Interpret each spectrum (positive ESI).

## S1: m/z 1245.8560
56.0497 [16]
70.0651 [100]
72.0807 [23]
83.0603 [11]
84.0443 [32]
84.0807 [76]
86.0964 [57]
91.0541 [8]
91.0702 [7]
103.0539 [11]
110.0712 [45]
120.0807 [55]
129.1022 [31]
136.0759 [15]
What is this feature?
Small ions: 136.0759 C8H10NO+, 129.1022 C6H13N2O+, 120.0807 C8H10N+, 110.0712 C5H8N3+, 103.0539 C8H7+, 91.0541 C7H7+, 86.0964 C5H12N+, 84.0807 C5H10N+, 84.0443 C4H6NO+, 83.0603 C4H7N2+, 72.0807 C4H10N+, 70.0651 C4H8N+, 56.0497 C3H6N+. Commonly read as 136.0759 (tyrosine immonium), 120.0807 (phenylalanine immonium), 110.0712 (histidine immonium), though other structures fit. Formula: undetermined. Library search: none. RT 311 s.

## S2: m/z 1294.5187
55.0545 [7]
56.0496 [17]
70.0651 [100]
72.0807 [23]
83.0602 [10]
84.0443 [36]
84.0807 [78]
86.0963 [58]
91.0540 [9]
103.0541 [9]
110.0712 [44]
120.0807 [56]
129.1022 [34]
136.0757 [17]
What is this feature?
Small ions: 136.0757 C8H10NO+, 129.1022 C6H13N2O+, 120.0807 C8H10N+, 110.0712 C5H8N3+, 103.0541 C8H7+, 91.0540 C7H7+, 86.0963 C5H12N+, 84.0807 C5H10N+, 84.0443 C4H6NO+, 83.0602 C4H7N2+, 72.0807 C4H10N+, 70.0651 C4H8N+, 56.0496 C3H6N+, 55.0545 C4H7+. Commonly read as 136.0757 (tyrosine immonium), 120.0807 (phenylalanine immonium), 110.0712 (histidine immonium), though other structures fit. Formula: undetermined. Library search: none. RT 311 s.

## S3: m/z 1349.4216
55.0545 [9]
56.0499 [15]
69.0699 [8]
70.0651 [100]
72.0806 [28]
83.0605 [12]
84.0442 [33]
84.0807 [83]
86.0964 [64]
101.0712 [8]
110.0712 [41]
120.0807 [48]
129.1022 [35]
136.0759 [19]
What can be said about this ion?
Small ions: 136.0759 C8H10NO+, 129.1022 C6H13N2O+, 120.0807 C8H10N+, 110.0712 C5H8N3+, 101.0712 C4H9N2O+, 86.0964 C5H12N+, 84.0807 C5H10N+, 84.0442 C4H6NO+, 83.0605 C4H7N2+, 72.0806 C4H10N+, 70.0651 C4H8N+, 69.0699 C5H9+, 56.0499 C3H6N+, 55.0545 C4H7+. Commonly read as 136.0759 (tyrosine immonium), 120.0807 (phenylalanine immonium), 110.0712 (histidine immonium), though other structures fit. Formula: undetermined. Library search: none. RT 312 s.

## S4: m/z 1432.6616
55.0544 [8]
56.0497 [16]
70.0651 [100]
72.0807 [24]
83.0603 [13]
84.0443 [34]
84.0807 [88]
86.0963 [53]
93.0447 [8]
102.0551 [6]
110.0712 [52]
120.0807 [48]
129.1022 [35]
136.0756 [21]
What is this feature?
Small ions: 136.0756 C8H10NO+, 129.1022 C6H13N2O+, 120.0807 C8H10N+, 110.0712 C5H8N3+, 102.0551 C4H8NO2+, 93.0447 C5H5N2+, 86.0963 C5H12N+, 84.0807 C5H10N+, 84.0443 C4H6NO+, 83.0603 C4H7N2+, 72.0807 C4H10N+, 70.0651 C4H8N+, 56.0497 C3H6N+, 55.0544 C4H7+. Commonly read as 136.0756 (tyrosine immonium), 120.0807 (phenylalanine immonium), 110.0712 (histidine immonium), though other structures fit. Formula: undetermined. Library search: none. RT 312 s.

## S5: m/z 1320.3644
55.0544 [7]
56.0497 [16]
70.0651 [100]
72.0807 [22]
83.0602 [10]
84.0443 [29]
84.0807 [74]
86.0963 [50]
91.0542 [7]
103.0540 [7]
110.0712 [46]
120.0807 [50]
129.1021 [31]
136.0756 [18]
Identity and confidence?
Small ions: 136.0756 C8H10NO+, 129.1021 C6H13N2O+, 120.0807 C8H10N+, 110.0712 C5H8N3+, 103.0540 C8H7+, 91.0542 C7H7+, 86.0963 C5H12N+, 84.0807 C5H10N+, 84.0443 C4H6NO+, 83.0602 C4H7N2+, 72.0807 C4H10N+, 70.0651 C4H8N+, 56.0497 C3H6N+, 55.0544 C4H7+. Commonly read as 136.0756 (tyrosine immonium), 120.0807 (phenylalanine immonium), 110.0712 (histidine immonium), though other structures fit. Formula: undetermined. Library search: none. RT 312 s.

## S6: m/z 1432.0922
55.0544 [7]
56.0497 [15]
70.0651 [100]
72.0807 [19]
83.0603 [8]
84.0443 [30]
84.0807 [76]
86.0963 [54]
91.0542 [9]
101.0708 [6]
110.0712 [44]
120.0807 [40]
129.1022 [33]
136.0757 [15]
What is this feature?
Small ions: 136.0757 C8H10NO+, 129.1022 C6H13N2O+, 120.0807 C8H10N+, 110.0712 C5H8N3+, 101.0708 C4H9N2O+, 91.0542 C7H7+, 86.0963 C5H12N+, 84.0807 C5H10N+, 84.0443 C4H6NO+, 83.0603 C4H7N2+, 72.0807 C4H10N+, 70.0651 C4H8N+, 56.0497 C3H6N+, 55.0544 C4H7+. Commonly read as 120.0807 (phenylalanine immonium), 110.0712 (histidine immonium), 86.0963 (leucine or isoleucine immonium), though other structures fit. Formula: undetermined. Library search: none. RT 312 s.

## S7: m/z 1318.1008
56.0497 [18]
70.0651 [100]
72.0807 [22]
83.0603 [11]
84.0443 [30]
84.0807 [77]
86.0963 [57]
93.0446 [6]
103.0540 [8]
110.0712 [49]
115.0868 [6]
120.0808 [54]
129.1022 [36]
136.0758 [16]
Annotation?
Small ions: 136.0758 C8H10NO+, 129.1022 C6H13N2O+, 120.0808 C8H10N+, 115.0868 C5H11N2O+, 110.0712 C5H8N3+, 103.0540 C8H7+, 93.0446 C5H5N2+, 86.0963 C5H12N+, 84.0807 C5H10N+, 84.0443 C4H6NO+, 83.0603 C4H7N2+, 72.0807 C4H10N+, 70.0651 C4H8N+, 56.0497 C3H6N+. Commonly read as 136.0758 (tyrosine immonium), 120.0808 (phenylalanine immonium), 110.0712 (histidine immonium), though other structures fit. Formula: undetermined. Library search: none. RT 312 s.

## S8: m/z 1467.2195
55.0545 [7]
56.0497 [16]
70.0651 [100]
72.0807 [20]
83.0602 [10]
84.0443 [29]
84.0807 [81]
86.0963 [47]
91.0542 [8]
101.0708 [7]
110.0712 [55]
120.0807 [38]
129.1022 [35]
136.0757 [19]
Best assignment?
Small ions: 136.0757 C8H10NO+, 129.1022 C6H13N2O+, 120.0807 C8H10N+, 110.0712 C5H8N3+, 101.0708 C4H9N2O+, 91.0542 C7H7+, 86.0963 C5H12N+, 84.0807 C5H10N+, 84.0443 C4H6NO+, 83.0602 C4H7N2+, 72.0807 C4H10N+, 70.0651 C4H8N+, 56.0497 C3H6N+, 55.0545 C4H7+. Commonly read as 136.0757 (tyrosine immonium), 120.0807 (phenylalanine immonium), 110.0712 (histidine immonium), though other structures fit. Formula: undetermined. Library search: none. RT 313 s.

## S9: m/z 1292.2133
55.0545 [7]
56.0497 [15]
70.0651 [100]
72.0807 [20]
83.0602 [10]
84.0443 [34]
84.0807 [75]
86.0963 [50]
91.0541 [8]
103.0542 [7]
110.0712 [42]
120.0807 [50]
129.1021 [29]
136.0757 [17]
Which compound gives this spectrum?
Small ions: 136.0757 C8H10NO+, 129.1021 C6H13N2O+, 120.0807 C8H10N+, 110.0712 C5H8N3+, 103.0542 C8H7+, 91.0541 C7H7+, 86.0963 C5H12N+, 84.0807 C5H10N+, 84.0443 C4H6NO+, 83.0602 C4H7N2+, 72.0807 C4H10N+, 70.0651 C4H8N+, 56.0497 C3H6N+, 55.0545 C4H7+. Commonly read as 136.0757 (tyrosine immonium), 120.0807 (phenylalanine immonium), 110.0712 (histidine immonium), though other structures fit. Formula: undetermined. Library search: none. RT 313 s.

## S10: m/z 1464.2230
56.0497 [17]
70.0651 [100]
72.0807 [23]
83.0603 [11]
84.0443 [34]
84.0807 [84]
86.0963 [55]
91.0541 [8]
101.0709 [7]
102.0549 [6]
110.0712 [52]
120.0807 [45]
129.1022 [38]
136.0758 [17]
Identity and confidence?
Small ions: 136.0758 C8H10NO+, 129.1022 C6H13N2O+, 120.0807 C8H10N+, 110.0712 C5H8N3+, 102.0549 C4H8NO2+, 101.0709 C4H9N2O+, 91.0541 C7H7+, 86.0963 C5H12N+, 84.0807 C5H10N+, 84.0443 C4H6NO+, 83.0603 C4H7N2+, 72.0807 C4H10N+, 70.0651 C4H8N+, 56.0497 C3H6N+. Commonly read as 136.0758 (tyrosine immonium), 120.0807 (phenylalanine immonium), 110.0712 (histidine immonium), though other structures fit. Formula: undetermined. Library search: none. RT 313 s.

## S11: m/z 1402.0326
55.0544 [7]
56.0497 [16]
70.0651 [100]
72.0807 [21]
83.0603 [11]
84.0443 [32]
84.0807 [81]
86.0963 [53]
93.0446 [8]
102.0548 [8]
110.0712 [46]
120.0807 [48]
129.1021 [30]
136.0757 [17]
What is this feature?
Small ions: 136.0757 C8H10NO+, 129.1021 C6H13N2O+, 120.0807 C8H10N+, 110.0712 C5H8N3+, 102.0548 C4H8NO2+, 93.0446 C5H5N2+, 86.0963 C5H12N+, 84.0807 C5H10N+, 84.0443 C4H6NO+, 83.0603 C4H7N2+, 72.0807 C4H10N+, 70.0651 C4H8N+, 56.0497 C3H6N+, 55.0544 C4H7+. Commonly read as 136.0757 (tyrosine immonium), 120.0807 (phenylalanine immonium), 110.0712 (histidine immonium), though other structures fit. Formula: undetermined. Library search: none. RT 313 s.

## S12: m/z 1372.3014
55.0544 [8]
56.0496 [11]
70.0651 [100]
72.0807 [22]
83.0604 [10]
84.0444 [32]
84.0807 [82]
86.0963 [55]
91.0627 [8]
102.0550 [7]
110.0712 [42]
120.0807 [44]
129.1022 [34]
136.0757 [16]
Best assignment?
Small ions: 136.0757 C8H10NO+, 129.1022 C6H13N2O+, 120.0807 C8H10N+, 110.0712 C5H8N3+, 102.0550 C4H8NO2+, 86.0963 C5H12N+, 84.0807 C5H10N+, 84.0444 C4H6NO+, 83.0604 C4H7N2+, 72.0807 C4H10N+, 70.0651 C4H8N+, 56.0496 C3H6N+, 55.0544 C4H7+. Commonly read as 136.0757 (tyrosine immonium), 120.0807 (phenylalanine immonium), 110.0712 (histidine immonium), though other structures fit. Formula: undetermined. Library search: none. RT 313 s.

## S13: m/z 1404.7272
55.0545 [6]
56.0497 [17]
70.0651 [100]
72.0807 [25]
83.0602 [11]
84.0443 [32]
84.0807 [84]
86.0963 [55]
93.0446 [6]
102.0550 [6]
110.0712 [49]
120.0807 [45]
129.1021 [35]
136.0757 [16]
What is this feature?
Small ions: 136.0757 C8H10NO+, 129.1021 C6H13N2O+, 120.0807 C8H10N+, 110.0712 C5H8N3+, 102.0550 C4H8NO2+, 93.0446 C5H5N2+, 86.0963 C5H12N+, 84.0807 C5H10N+, 84.0443 C4H6NO+, 83.0602 C4H7N2+, 72.0807 C4H10N+, 70.0651 C4H8N+, 56.0497 C3H6N+, 55.0545 C4H7+. Commonly read as 136.0757 (tyrosine immonium), 120.0807 (phenylalanine immonium), 110.0712 (histidine immonium), though other structures fit. Formula: undetermined. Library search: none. RT 314 s.

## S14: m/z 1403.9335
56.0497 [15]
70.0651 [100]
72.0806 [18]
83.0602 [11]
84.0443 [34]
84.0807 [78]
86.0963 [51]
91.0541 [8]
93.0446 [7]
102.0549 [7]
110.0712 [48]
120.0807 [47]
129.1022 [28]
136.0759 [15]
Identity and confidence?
Small ions: 136.0759 C8H10NO+, 129.1022 C6H13N2O+, 120.0807 C8H10N+, 110.0712 C5H8N3+, 102.0549 C4H8NO2+, 93.0446 C5H5N2+, 91.0541 C7H7+, 86.0963 C5H12N+, 84.0807 C5H10N+, 84.0443 C4H6NO+, 83.0602 C4H7N2+, 72.0806 C4H10N+, 70.0651 C4H8N+, 56.0497 C3H6N+. Commonly read as 136.0759 (tyrosine immonium), 120.0807 (phenylalanine immonium), 110.0712 (histidine immonium), though other structures fit. Formula: undetermined. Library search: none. RT 314 s.

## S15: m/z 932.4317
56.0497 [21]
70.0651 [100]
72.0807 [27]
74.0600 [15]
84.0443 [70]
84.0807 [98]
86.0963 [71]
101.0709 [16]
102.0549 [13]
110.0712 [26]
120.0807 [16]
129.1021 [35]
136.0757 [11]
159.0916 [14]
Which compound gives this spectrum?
Small ions: 159.0916 C10H11N2+, 136.0757 C8H10NO+, 129.1021 C6H13N2O+, 120.0807 C8H10N+, 110.0712 C5H8N3+, 102.0549 C4H8NO2+, 101.0709 C4H9N2O+, 86.0963 C5H12N+, 84.0807 C5H10N+, 84.0443 C4H6NO+, 74.0600 C3H8NO+, 72.0807 C4H10N+, 70.0651 C4H8N+, 56.0497 C3H6N+. Commonly read as 120.0807 (phenylalanine immonium), 110.0712 (histidine immonium), 86.0963 (leucine or isoleucine immonium), though other structures fit. Formula: undetermined. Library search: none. RT 314 s.

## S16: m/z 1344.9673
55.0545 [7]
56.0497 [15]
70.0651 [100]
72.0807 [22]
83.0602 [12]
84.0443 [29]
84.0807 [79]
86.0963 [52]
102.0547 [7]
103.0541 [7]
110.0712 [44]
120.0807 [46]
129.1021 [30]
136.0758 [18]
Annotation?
Small ions: 136.0758 C8H10NO+, 129.1021 C6H13N2O+, 120.0807 C8H10N+, 110.0712 C5H8N3+, 103.0541 C8H7+, 102.0547 C4H8NO2+, 86.0963 C5H12N+, 84.0807 C5H10N+, 84.0443 C4H6NO+, 83.0602 C4H7N2+, 72.0807 C4H10N+, 70.0651 C4H8N+, 56.0497 C3H6N+, 55.0545 C4H7+. Commonly read as 136.0758 (tyrosine immonium), 120.0807 (phenylalanine immonium), 110.0712 (histidine immonium), though other structures fit. Formula: undetermined. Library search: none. RT 314 s.

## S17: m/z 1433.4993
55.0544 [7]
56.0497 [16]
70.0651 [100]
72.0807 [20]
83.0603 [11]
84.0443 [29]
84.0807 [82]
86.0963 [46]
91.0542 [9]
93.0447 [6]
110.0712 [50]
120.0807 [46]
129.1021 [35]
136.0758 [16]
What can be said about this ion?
Small ions: 136.0758 C8H10NO+, 129.1021 C6H13N2O+, 120.0807 C8H10N+, 110.0712 C5H8N3+, 93.0447 C5H5N2+, 91.0542 C7H7+, 86.0963 C5H12N+, 84.0807 C5H10N+, 84.0443 C4H6NO+, 83.0603 C4H7N2+, 72.0807 C4H10N+, 70.0651 C4H8N+, 56.0497 C3H6N+, 55.0544 C4H7+. Commonly read as 136.0758 (tyrosine immonium), 120.0807 (phenylalanine immonium), 110.0712 (histidine immonium), though other structures fit. Formula: undetermined. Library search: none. RT 315 s.

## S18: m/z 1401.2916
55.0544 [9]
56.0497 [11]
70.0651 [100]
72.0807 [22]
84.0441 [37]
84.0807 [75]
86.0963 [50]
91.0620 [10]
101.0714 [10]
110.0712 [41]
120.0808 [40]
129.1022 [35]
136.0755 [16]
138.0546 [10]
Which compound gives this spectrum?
Small ions: 138.0546 C7H8NO2+, 136.0755 C8H10NO+, 129.1022 C6H13N2O+, 120.0808 C8H10N+, 110.0712 C5H8N3+, 101.0714 C4H9N2O+, 86.0963 C5H12N+, 84.0807 C5H10N+, 84.0441 C4H6NO+, 72.0807 C4H10N+, 70.0651 C4H8N+, 56.0497 C3H6N+, 55.0544 C4H7+. Commonly read as 136.0755 (tyrosine immonium), 120.0808 (phenylalanine immonium), 110.0712 (histidine immonium), though other structures fit. Formula: undetermined. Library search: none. RT 315 s.

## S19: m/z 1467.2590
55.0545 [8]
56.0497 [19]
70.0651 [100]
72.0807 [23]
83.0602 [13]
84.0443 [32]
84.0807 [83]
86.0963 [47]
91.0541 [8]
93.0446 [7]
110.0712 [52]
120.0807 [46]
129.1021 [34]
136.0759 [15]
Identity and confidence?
Small ions: 136.0759 C8H10NO+, 129.1021 C6H13N2O+, 120.0807 C8H10N+, 110.0712 C5H8N3+, 93.0446 C5H5N2+, 91.0541 C7H7+, 86.0963 C5H12N+, 84.0807 C5H10N+, 84.0443 C4H6NO+, 83.0602 C4H7N2+, 72.0807 C4H10N+, 70.0651 C4H8N+, 56.0497 C3H6N+, 55.0545 C4H7+. Commonly read as 120.0807 (phenylalanine immonium), 110.0712 (histidine immonium), 86.0963 (leucine or isoleucine immonium), though other structures fit. Formula: undetermined. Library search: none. RT 315 s.

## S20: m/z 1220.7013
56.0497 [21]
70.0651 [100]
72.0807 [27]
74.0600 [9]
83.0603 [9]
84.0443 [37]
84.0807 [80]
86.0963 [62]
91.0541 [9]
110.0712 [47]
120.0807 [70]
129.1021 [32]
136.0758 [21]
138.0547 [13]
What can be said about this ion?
Small ions: 138.0547 C7H8NO2+, 136.0758 C8H10NO+, 129.1021 C6H13N2O+, 120.0807 C8H10N+, 110.0712 C5H8N3+, 91.0541 C7H7+, 86.0963 C5H12N+, 84.0807 C5H10N+, 84.0443 C4H6NO+, 83.0603 C4H7N2+, 74.0600 C3H8NO+, 72.0807 C4H10N+, 70.0651 C4H8N+, 56.0497 C3H6N+. Commonly read as 136.0758 (tyrosine immonium), 120.0807 (phenylalanine immonium), 110.0712 (histidine immonium), though other structures fit. Formula: undetermined. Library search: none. RT 316 s.

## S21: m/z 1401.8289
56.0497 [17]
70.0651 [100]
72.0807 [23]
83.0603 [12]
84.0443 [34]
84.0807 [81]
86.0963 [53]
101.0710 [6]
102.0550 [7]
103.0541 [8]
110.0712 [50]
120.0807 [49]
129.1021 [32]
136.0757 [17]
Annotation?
Small ions: 136.0757 C8H10NO+, 129.1021 C6H13N2O+, 120.0807 C8H10N+, 110.0712 C5H8N3+, 103.0541 C8H7+, 102.0550 C4H8NO2+, 101.0710 C4H9N2O+, 86.0963 C5H12N+, 84.0807 C5H10N+, 84.0443 C4H6NO+, 83.0603 C4H7N2+, 72.0807 C4H10N+, 70.0651 C4H8N+, 56.0497 C3H6N+. Commonly read as 136.0757 (tyrosine immonium), 120.0807 (phenylalanine immonium), 110.0712 (histidine immonium), though other structures fit. Formula: undetermined. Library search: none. RT 316 s.

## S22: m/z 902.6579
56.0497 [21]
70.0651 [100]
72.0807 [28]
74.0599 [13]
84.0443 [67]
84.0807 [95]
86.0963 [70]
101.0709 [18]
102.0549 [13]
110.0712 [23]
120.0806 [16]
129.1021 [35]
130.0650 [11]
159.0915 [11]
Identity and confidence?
Small ions: 159.0915 C10H11N2+, 130.0650 C9H8N+, 129.1021 C6H13N2O+, 120.0806 C8H10N+, 110.0712 C5H8N3+, 102.0549 C4H8NO2+, 101.0709 C4H9N2O+, 86.0963 C5H12N+, 84.0807 C5H10N+, 84.0443 C4H6NO+, 74.0599 C3H8NO+, 72.0807 C4H10N+, 70.0651 C4H8N+, 56.0497 C3H6N+. Commonly read as 120.0806 (phenylalanine immonium), 110.0712 (histidine immonium), 86.0963 (leucine or isoleucine immonium), though other structures fit. Formula: undetermined. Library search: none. RT 317 s.

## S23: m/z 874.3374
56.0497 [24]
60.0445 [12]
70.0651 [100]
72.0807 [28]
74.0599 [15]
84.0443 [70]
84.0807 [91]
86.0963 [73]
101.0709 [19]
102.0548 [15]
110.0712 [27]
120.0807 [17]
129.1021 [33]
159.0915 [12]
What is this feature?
Small ions: 159.0915 C10H11N2+, 129.1021 C6H13N2O+, 120.0807 C8H10N+, 110.0712 C5H8N3+, 102.0548 C4H8NO2+, 101.0709 C4H9N2O+, 86.0963 C5H12N+, 84.0807 C5H10N+, 84.0443 C4H6NO+, 74.0599 C3H8NO+, 72.0807 C4H10N+, 70.0651 C4H8N+, 60.0445 C2H6NO+, 56.0497 C3H6N+. Commonly read as 120.0807 (phenylalanine immonium), 110.0712 (histidine immonium), 86.0963 (leucine or isoleucine immonium), though other structures fit. Formula: undetermined. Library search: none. RT 317 s.

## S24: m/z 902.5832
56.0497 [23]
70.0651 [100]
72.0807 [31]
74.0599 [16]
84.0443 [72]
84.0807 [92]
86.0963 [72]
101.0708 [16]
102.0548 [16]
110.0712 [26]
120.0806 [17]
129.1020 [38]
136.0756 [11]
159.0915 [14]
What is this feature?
Small ions: 159.0915 C10H11N2+, 136.0756 C8H10NO+, 129.1020 C6H13N2O+, 120.0806 C8H10N+, 110.0712 C5H8N3+, 102.0548 C4H8NO2+, 101.0708 C4H9N2O+, 86.0963 C5H12N+, 84.0807 C5H10N+, 84.0443 C4H6NO+, 74.0599 C3H8NO+, 72.0807 C4H10N+, 70.0651 C4H8N+, 56.0497 C3H6N+. Commonly read as 120.0806 (phenylalanine immonium), 110.0712 (histidine immonium), 86.0963 (leucine or isoleucine immonium), though other structures fit. Formula: undetermined. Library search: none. RT 317 s.

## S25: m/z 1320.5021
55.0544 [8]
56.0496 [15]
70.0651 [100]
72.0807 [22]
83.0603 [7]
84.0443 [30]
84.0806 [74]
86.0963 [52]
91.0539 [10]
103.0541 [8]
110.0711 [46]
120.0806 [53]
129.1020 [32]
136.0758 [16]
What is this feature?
Small ions: 136.0758 C8H10NO+, 129.1020 C6H13N2O+, 120.0806 C8H10N+, 110.0711 C5H8N3+, 103.0541 C8H7+, 91.0539 C7H7+, 86.0963 C5H12N+, 84.0806 C5H10N+, 84.0443 C4H6NO+, 83.0603 C4H7N2+, 72.0807 C4H10N+, 70.0651 C4H8N+, 56.0496 C3H6N+, 55.0544 C4H7+. Commonly read as 136.0758 (tyrosine immonium), 120.0806 (phenylalanine immonium), 110.0711 (histidine immonium), though other structures fit. Formula: undetermined. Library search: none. RT 317 s.

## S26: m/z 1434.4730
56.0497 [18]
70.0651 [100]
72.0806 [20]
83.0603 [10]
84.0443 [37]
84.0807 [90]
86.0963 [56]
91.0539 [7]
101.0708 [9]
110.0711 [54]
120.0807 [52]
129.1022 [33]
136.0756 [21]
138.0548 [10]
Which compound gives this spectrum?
Small ions: 138.0548 C7H8NO2+, 136.0756 C8H10NO+, 129.1022 C6H13N2O+, 120.0807 C8H10N+, 110.0711 C5H8N3+, 101.0708 C4H9N2O+, 91.0539 C7H7+, 86.0963 C5H12N+, 84.0807 C5H10N+, 84.0443 C4H6NO+, 83.0603 C4H7N2+, 72.0806 C4H10N+, 70.0651 C4H8N+, 56.0497 C3H6N+. Commonly read as 136.0756 (tyrosine immonium), 120.0807 (phenylalanine immonium), 110.0711 (histidine immonium), though other structures fit. Formula: undetermined. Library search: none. RT 317 s.

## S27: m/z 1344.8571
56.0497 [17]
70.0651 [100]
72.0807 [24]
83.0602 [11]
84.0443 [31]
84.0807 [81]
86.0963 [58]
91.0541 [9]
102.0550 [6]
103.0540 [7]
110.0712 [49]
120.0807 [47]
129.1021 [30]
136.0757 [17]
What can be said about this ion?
Small ions: 136.0757 C8H10NO+, 129.1021 C6H13N2O+, 120.0807 C8H10N+, 110.0712 C5H8N3+, 103.0540 C8H7+, 102.0550 C4H8NO2+, 91.0541 C7H7+, 86.0963 C5H12N+, 84.0807 C5H10N+, 84.0443 C4H6NO+, 83.0602 C4H7N2+, 72.0807 C4H10N+, 70.0651 C4H8N+, 56.0497 C3H6N+. Commonly read as 136.0757 (tyrosine immonium), 120.0807 (phenylalanine immonium), 110.0712 (histidine immonium), though other structures fit. Formula: undetermined. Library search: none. RT 317 s.

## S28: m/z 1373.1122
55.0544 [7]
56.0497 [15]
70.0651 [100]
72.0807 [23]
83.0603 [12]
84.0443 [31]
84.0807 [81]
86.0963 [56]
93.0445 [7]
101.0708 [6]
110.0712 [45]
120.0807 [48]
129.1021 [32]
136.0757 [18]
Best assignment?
Small ions: 136.0757 C8H10NO+, 129.1021 C6H13N2O+, 120.0807 C8H10N+, 110.0712 C5H8N3+, 101.0708 C4H9N2O+, 93.0445 C5H5N2+, 86.0963 C5H12N+, 84.0807 C5H10N+, 84.0443 C4H6NO+, 83.0603 C4H7N2+, 72.0807 C4H10N+, 70.0651 C4H8N+, 56.0497 C3H6N+, 55.0544 C4H7+. Commonly read as 136.0757 (tyrosine immonium), 120.0807 (phenylalanine immonium), 110.0712 (histidine immonium), though other structures fit. Formula: undetermined. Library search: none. RT 318 s.

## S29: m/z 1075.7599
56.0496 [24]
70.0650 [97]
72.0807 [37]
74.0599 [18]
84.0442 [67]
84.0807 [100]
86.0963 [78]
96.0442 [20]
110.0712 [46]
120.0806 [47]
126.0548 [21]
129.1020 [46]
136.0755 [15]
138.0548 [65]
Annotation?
Small ions: 138.0548 C7H8NO2+, 136.0755 C8H10NO+, 129.1020 C6H13N2O+, 126.0548 C6H8NO2+, 120.0806 C8H10N+, 110.0712 C5H8N3+, 96.0442 C5H6NO+, 86.0963 C5H12N+, 84.0807 C5H10N+, 84.0442 C4H6NO+, 74.0599 C3H8NO+, 72.0807 C4H10N+, 70.0650 C4H8N+, 56.0496 C3H6N+. Commonly read as 136.0755 (tyrosine immonium), 120.0806 (phenylalanine immonium), 110.0712 (histidine immonium), though other structures fit. Formula: undetermined. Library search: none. RT 318 s.

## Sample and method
Species: Mus musculus
Instrument: Q Exactive
Study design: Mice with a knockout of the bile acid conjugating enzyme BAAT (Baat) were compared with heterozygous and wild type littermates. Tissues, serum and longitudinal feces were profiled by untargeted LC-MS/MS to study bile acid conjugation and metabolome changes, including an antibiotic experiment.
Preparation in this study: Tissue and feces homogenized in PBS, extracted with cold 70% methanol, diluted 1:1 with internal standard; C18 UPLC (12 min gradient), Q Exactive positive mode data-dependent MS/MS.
Material: blood serum
Extract: 70% methanol
Study: BAAT knockout mouse metabolome
